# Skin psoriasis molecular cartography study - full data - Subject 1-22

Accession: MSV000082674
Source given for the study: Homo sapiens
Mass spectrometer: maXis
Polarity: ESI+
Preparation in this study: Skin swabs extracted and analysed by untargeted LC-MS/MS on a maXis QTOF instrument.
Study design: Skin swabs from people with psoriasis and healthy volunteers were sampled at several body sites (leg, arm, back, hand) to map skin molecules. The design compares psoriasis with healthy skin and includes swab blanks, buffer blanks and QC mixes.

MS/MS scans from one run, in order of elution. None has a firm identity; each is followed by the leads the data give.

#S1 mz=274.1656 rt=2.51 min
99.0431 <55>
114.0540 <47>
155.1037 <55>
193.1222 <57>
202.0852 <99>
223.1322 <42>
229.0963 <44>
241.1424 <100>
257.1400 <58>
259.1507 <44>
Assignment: Ion formula probably C13H24NO5+. This spectrum alone may not be enough to confirm it.

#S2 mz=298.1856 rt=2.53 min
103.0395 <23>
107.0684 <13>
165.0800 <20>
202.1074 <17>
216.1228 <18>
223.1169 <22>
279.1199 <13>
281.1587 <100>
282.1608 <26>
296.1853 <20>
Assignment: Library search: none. Candidate ion formulas, none certain: C12H28NO7+, score 0.52. If right, neutral C12H24O7, [M+NH4]+. Under C12H28NO7+: fragment formulas: 281.1587 C12H25O7+, 223.1169 C9H19O6+, 216.1228 C10H18NO4+, 202.1074 C9H16NO4+, 103.0395 C4H7O3+. Mass differences fit NH3 to 281.1587.

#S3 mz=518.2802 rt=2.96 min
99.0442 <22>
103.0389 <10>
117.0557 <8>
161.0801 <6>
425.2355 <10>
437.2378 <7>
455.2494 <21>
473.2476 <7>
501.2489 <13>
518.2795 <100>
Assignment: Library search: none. No confident formula. Small ions: 103.0389 C4H7O3+.

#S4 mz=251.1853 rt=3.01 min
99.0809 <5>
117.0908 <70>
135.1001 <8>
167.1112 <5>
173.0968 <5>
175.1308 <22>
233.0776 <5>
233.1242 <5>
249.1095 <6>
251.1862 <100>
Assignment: Ion formula probably C12H27O5+. (p = 0.59).
Annotated peaks: 251.1862: C12H27O5+ (precursor) | 117.0908: C6H13O2+ | 99.0809: C6H11O+

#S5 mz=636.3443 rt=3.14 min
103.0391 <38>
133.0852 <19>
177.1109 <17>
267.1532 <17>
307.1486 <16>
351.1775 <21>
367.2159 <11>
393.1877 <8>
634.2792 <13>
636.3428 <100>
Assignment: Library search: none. No confident formula. Small ions: 103.0391 C4H7O3+.

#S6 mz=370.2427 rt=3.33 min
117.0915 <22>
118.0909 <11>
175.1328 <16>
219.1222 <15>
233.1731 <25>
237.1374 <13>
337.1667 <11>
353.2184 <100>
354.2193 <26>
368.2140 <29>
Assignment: Ion formula probably C16H36NO8+. This spectrum alone may not be enough to confirm it. (p = 0.66).
Annotated peaks: 353.2184: C16H33O8+ loss of NH3 | 237.1374: C13H19NO3+• | 233.1731: C12H25O4+ | 175.1328: C9H19O3+ | 117.0915: C6H13O2+

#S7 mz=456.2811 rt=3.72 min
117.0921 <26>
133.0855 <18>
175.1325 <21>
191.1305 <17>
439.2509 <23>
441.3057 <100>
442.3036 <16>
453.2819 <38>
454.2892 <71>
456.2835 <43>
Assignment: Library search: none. No confident formula. Small ions: 117.0921 C6H13O2+.

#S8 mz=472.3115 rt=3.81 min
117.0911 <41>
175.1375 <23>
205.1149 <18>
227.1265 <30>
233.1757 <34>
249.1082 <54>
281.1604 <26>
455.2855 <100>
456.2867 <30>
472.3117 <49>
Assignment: Ion C21H46NO10+, likely [M+NH4]+ of C21H42O10; structure open. A better scan would help confirm this. (p = 0.90).
Annotated peaks: 472.3117: C21H46NO10+ (precursor) | 455.2855: C21H43O10+ loss of NH3 | 281.1604: C12H25O7+ | 233.1757: C12H25O4+ | 227.1265: C12H19O4+ | 117.0911: C6H13O2+
